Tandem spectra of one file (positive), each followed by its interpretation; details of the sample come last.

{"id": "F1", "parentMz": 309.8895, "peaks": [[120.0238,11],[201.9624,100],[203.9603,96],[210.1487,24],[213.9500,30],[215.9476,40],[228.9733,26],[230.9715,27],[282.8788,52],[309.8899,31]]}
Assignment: Likely inorganic or metal-containing ion. Retention 3577 s.

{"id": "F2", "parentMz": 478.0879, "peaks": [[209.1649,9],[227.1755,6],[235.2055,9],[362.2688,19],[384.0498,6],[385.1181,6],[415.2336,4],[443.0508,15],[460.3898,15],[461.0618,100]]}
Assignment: Losses from the precursor: NH3 to 461.0618, H2O + NH3 to 443.0508. Ranked ion formulas (unconfirmed): C22H26BrClN3O2+ (64% of fragment height). Retention 3584 s.

{"id": "F3", "parentMz": 240.2322, "peaks": [[81.0698,6,"C6H9+ (loss of C9H21NO)"],[83.0855,8,"C6H11+ (loss of C9H19NO)"],[95.0855,38,"C7H11+ (loss of C8H19NO)"],[109.1012,50,"C8H13+ (loss of C7H17NO)"],[123.1169,10,"C9H15+ (loss of C6H15NO)"],[165.1640,12,"C12H21+ (loss of C3H9NO)"],[183.1744,91,"C12H23O+ (loss of C3H7N)"],[195.1227,25],[222.1851,15],[240.2323,100,"C15H30NO+ (precursor)"]]}
Assignment: Tentative composition C15H30NO+. Retention 3609 s.

{"id": "F4", "parentMz": 228.1958, "peaks": [[95.0854,2],[100.1121,4],[101.1154,3],[109.1012,2],[175.1481,37,"C13H19+ (loss of 2 H2O + NH3)"],[193.1588,66,"C13H21O+ (loss of H2O + NH3)"],[209.1649,5],[210.1683,100],[210.1853,77,"C13H24NO+ (loss of H2O)"],[211.1693,49]]}
Assignment: The ion is C13H26NO2+. Retention 3623 s.
Possible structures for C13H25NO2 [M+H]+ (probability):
- 13-aminotridec-8-enoic acid, NCCCCC=CCCCCCCC(=O)O 0.20
- something else 0.80

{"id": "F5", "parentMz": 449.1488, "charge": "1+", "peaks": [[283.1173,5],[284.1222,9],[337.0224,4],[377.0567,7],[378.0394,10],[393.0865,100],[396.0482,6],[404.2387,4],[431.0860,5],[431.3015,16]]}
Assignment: Losses from the precursor: C4H8 to 393.0865. Ranked ion formulas (unconfirmed): C20H25N4O6S+ (52% of fragment height). Retention 3625 s.

{"id": "F6", "parentMz": 228.1958, "peaks": [[95.0854,2],[100.1122,3],[101.1152,3],[109.1011,4,"C8H13+ (loss of C5H13NO2)"],[133.1014,2],[175.1482,47,"C13H19+ (loss of 2 H2O + NH3)"],[193.1588,81,"C13H21O+ (loss of H2O + NH3)"],[210.1683,100],[210.1853,70,"C13H24NO+ (loss of H2O)"],[211.1693,65,"C13H23O2+ (loss of NH3)"]]}
Assignment: The ion is C13H26NO2+. Retention 3685 s.
Possible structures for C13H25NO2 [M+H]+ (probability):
- 13-aminotridec-8-enoic acid, NCCCCC=CCCCCCCC(=O)O 0.20
- something else 0.80

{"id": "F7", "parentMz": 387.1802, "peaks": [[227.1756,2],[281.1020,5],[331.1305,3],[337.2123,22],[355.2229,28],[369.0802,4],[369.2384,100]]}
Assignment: Tentative composition C22H27O6+. The call may need more than this one scan. Some main peaks are unassigned, so the spectrum may be mixed. Retention 3712 s.

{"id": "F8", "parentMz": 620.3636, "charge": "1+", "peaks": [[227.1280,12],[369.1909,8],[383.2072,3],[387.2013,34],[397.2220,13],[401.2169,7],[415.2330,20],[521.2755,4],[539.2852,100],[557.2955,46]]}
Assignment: Ranked ion formulas (unconfirmed): C30H54NO12+ (81% of fragment height). Retention 3751 s.

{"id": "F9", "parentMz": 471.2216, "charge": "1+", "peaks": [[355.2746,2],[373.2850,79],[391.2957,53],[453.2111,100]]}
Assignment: Losses from the precursor: H2O to 453.2111. Ranked ion formulas (unconfirmed): C23H40BrN2O3+ (100% of fragment height). Retention 3782 s.

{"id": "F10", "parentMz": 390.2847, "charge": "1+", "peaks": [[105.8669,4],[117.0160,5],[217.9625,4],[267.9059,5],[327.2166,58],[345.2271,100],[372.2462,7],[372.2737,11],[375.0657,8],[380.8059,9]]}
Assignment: Losses from the precursor: H2O to 372.2737, C2H7N to 345.2271. Ranked ion formulas (unconfirmed): C20H40NO6+ (46% of fragment height). Top candidate: [M+H]+ of C20H39NO6. Assuming C20H40NO6+: fragment formulas: 372.2737 C20H38NO5+, 345.2271 C18H33O6+, 327.2166 C18H31O5+. Retention 3809 s.

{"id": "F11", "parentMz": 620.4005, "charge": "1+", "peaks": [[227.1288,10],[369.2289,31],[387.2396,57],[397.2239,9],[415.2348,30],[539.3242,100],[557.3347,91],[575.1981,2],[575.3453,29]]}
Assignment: Losses from the precursor: C2H7N to 575.3453. Ranked ion formulas (unconfirmed): C31H58NO11+ (91% of fragment height). Retention 3828 s.

{"id": "F12", "parentMz": 288.2533, "charge": "1+", "peaks": [[88.0757,13,"C4H10NO+"],[106.0863,83,"C4H12NO2+ (loss of C12H22O)"],[227.2007,100,"C14H27O2+ (loss of C2H7NO)"],[270.2428,13,"C16H32NO2+ (loss of H2O)"]]}
Assignment: Tentatively Lauryl diethanolamide, CCCCCCCCCCCC(=O)N(CCO)CCO or a related isomer (C16H33NO3, [M+H]+). Class: Fatty Acyls. Retention 3839 s.
Possible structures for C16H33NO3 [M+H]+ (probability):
- Lauryl diethanolamide, CCCCCCCCCCCC(=O)N(CCO)CCO 0.57
- something else 0.43

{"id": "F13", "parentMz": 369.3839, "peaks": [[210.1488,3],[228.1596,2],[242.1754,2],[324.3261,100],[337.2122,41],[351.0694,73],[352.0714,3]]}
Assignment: Tentatively Stearamidopropyl dimethylamine, CCCCCCCCCCCCCCCCCC(=O)NCCCN(C)C or a related isomer (C23H48N2O, [M+H]+). Some main peaks are unassigned, so the spectrum may be mixed. Retention 3853 s.

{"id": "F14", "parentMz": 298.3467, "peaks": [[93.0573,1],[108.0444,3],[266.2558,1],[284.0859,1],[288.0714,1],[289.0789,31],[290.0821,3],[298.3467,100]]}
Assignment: Tentative composition C20H44N+. Retention 3887 s.

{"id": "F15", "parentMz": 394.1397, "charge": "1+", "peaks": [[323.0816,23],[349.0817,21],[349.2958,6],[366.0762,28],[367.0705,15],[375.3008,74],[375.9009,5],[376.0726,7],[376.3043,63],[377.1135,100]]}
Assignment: Losses from the precursor: NH3 to 377.1135, C2H7N to 349.0817. Retention 3888 s.

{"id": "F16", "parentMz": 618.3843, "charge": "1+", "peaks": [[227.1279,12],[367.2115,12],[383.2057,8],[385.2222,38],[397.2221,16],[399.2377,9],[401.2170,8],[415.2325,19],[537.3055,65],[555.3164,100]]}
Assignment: Ranked ion formulas (unconfirmed): C31H56NO11+ (88% of fragment height). Retention 3917 s.

{"id": "F17", "parentMz": 532.1503, "charge": "1+", "peaks": [[385.2215,5],[425.1131,7,"C25H17N2O5+ (loss of C6H5NO)"],[439.0927,100,"C25H15N2O6+ (loss of C6H7N)"],[469.3150,14],[487.0921,11,"C29H15N2O6+ (loss of C2H7N)"],[487.3265,6],[496.0667,14],[503.1335,6],[514.1403,31,"C31H20N3O5+ (loss of H2O)"],[515.1441,9]]}
Assignment: Tentative composition C31H22N3O6+. Retention 3977 s.
Possible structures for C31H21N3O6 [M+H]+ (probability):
- O=C(O)c1ccccc1C(=O)c1ccc(O)c(N=Nc2c(O)c(C(=O)Nc3ccccc3)cc3ccccc23)c1 0.14
- something else 0.86

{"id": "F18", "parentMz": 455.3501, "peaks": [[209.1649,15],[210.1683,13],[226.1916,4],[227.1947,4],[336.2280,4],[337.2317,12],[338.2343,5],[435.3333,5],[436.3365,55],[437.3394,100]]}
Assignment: Tentative composition C24H45N4O4+. The selected precursor is its M+2 isotope peak. Retention 4045 s.

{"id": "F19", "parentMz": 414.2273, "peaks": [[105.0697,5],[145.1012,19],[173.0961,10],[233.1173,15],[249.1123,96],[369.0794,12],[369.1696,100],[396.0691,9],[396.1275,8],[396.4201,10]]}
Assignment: Losses from the precursor: C2H7N to 369.1696. Ranked ion formulas (unconfirmed): C24H32NO5+ (68% of fragment height). Assuming C24H32NO5+: fragment formulas: 369.1696 C22H25O5+, 249.1123 C14H17O4+, 233.1173 C14H17O3+, 173.0961 C12H13O+, 145.1012 C11H13+, 105.0697 C8H9+. Retention 4103 s.

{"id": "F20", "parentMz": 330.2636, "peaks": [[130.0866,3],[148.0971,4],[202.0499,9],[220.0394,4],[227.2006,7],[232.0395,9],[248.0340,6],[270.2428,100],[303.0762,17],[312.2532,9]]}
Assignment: Losses from the precursor: C2H4O2 to 270.2428. Ranked ion formulas (unconfirmed): C18H36NO4+ (42% of fragment height). Top candidate: [M+H]+ of C18H35NO4. Assuming C18H36NO4+: fragments: 312.2532 C18H34NO3+, 270.2428 C16H32NO2+, 227.2006 C14H27O2+. Retention 4118 s.

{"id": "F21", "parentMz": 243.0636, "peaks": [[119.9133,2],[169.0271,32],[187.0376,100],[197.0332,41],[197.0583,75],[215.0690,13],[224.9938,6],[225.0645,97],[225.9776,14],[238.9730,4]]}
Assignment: Losses from the precursor: CO to 215.0690, CH2O2 to 197.0583. Retention 4160 s.

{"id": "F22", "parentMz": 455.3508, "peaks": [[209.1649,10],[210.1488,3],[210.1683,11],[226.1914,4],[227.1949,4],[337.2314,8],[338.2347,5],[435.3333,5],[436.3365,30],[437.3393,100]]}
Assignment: Tentative composition C24H45N4O4+. The selected precursor is its M+2 isotope peak. Retention 4170 s.

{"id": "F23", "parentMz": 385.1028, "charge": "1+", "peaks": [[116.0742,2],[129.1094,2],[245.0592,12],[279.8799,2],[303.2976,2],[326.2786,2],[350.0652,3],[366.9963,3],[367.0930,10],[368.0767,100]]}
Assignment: Losses from the precursor: NH3 to 368.0767, H2O to 367.0930. Ranked ion formulas (unconfirmed): C19H17N2O7+ (45% of fragment height); C20H21N2O2S2+ (45% of fragment height). Assuming C19H17N2O7+: main product ions: 368.0767 C19H14NO7+, 367.0930 C19H15N2O6+, 245.0592 C17H9O2+. Retention 4269 s.

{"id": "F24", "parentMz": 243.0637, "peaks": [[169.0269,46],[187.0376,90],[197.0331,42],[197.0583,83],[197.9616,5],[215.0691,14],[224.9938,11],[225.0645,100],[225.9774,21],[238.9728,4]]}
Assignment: Losses from the precursor: CO to 215.0691, CH2O2 to 197.0583. Retention 4357 s.

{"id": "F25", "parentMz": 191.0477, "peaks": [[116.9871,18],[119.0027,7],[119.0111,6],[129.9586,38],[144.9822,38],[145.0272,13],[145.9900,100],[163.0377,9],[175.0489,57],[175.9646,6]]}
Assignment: Likely metal adduct ion. Retention 4403 s.

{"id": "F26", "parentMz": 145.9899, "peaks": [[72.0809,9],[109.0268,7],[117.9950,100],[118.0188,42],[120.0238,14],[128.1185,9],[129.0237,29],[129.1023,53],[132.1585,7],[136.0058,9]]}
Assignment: Losses from the precursor: CO to 117.9950. Retention 4409 s.

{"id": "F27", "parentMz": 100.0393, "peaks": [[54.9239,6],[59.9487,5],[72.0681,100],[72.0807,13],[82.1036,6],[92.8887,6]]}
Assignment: Tentative composition C4H6NO2+. Some main peaks are unassigned, so the spectrum may be mixed. Retention 4459 s.

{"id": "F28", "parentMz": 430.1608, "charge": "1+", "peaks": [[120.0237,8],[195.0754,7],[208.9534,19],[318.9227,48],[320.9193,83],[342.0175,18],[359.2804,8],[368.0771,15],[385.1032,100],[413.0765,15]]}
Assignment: Losses from the precursor: C2H7N to 385.1032. Retention 4475 s.

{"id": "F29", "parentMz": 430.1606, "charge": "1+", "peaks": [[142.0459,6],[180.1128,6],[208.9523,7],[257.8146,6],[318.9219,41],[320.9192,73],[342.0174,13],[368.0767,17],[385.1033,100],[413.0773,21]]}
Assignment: Losses from the precursor: C2H7N to 385.1033. Retention 4596 s.

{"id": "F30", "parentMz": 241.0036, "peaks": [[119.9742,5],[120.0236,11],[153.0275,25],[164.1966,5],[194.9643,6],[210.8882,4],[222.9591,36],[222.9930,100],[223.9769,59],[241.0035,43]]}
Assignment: Losses from the precursor: NH3 to 223.9769, H2O to 222.9930. Retention 4632 s.

{"id": "F31", "parentMz": 158.1175, "charge": "1+", "peaks": [[106.9919,4],[113.0597,10,"C6H9O2+ (loss of C2H7N)"],[114.0914,35,"C6H12NO+ (loss of C2H4O)"],[116.9765,3],[140.1070,100,"C8H14NO+ (loss of H2O)"]]}
Assignment: C8H16NO2+; most likely C8H15NO2 as [M+H]+. No structure assigned. Retention 4700 s.

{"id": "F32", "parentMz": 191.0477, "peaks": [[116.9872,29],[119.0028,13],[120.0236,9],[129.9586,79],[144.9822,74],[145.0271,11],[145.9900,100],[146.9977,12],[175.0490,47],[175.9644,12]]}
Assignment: Likely metal adduct ion. Retention 4705 s.

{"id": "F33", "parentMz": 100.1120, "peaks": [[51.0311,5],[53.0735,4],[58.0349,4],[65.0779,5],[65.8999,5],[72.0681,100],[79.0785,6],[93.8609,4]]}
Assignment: Tentative composition C6H14N+. Some main peaks are unassigned, so the spectrum may be mixed. Retention 4712 s.

{"id": "F34", "parentMz": 217.1070, "peaks": [[111.0439,4,"C6H7O2+ (loss of C4H10O3)"],[120.0236,7],[123.1342,2],[136.0059,2],[155.0703,100,"C8H11O3+ (loss of C2H6O2)"],[173.0808,42,"C8H13O4+ (loss of C2H4O)"],[184.1373,2],[199.0965,44,"C10H15O4+ (loss of H2O)"]]}
Assignment: Tentative composition C10H17O5+. The call may need more than this one scan. Retention 4718 s.
Possible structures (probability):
- bis(2-hydroxyethyl) hexanedioate, O=C(CCCCC(=O)OCCO)OCCO as [M+H-H2O]+ 0.10
- Lactone G (AA-DEG), O=C1CCCCC(=O)OCCOCCO1 as [M+H]+ 0.10
- 6-[2-(2-hydroxyethoxy)ethoxy]-6-oxohexanoic acid, O=C(O)CCCCC(=O)OCCOCCO as [M+H-H2O]+ 0.07
- something else 0.73

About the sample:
Source given for the study: environmental samples
Instrument: LTQ Orbitrap Velos Pro
Sample metadata: health: hydraulic fracturing unimpacted; time: day 21; treatment: DBNPA biocide; microcosm type: biotic; material: stream water; setting: East Elk stream
Dataset: The impacts of the biocide 2-2-dibromo-3-nitrilopropionamide on microbial community structure and degradation potential in streams impacted by hydraulic fracturing activity
